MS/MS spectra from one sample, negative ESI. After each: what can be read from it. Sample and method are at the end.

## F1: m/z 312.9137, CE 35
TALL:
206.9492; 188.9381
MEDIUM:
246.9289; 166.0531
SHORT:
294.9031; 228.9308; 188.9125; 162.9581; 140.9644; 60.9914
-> Likely inorganic or metal-containing ion. Eluted at 18.0 min.

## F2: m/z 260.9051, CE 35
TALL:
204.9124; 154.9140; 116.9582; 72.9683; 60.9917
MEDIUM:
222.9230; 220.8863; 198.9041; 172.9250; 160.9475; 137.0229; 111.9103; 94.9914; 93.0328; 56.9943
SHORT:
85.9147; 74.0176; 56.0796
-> Likely inorganic or metal-containing ion. Eluted at 19.7 min.

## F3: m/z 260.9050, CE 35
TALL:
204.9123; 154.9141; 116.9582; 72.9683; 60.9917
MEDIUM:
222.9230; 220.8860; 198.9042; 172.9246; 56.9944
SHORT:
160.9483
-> Likely inorganic or metal-containing ion. Eluted at 18.7 min.

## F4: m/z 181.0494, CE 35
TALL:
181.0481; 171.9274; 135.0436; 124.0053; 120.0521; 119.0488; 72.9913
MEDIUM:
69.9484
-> Best ion formula, uncertain: C9H9O4-. Eluted at 4.7 min.

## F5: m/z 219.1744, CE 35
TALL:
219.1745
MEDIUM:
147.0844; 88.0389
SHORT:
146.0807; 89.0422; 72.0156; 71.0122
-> Best ion formula, uncertain: C15H23O-. The call may need more than this one scan. Eluted at 3.0 min.

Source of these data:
Species: Mus musculus
Mass spectrometer: Thermo Q Exactive Orbitrap
Preparation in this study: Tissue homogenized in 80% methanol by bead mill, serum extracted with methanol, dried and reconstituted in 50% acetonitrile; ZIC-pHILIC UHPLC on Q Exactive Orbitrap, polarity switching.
Sample: material: fetal brain; health: diabetic pregnancy (hyperglycemic); treatment: 13C-glucose infusion of dam for 3 hours; genotype: Akita diabetic dam; time: embryonic day 15
Study: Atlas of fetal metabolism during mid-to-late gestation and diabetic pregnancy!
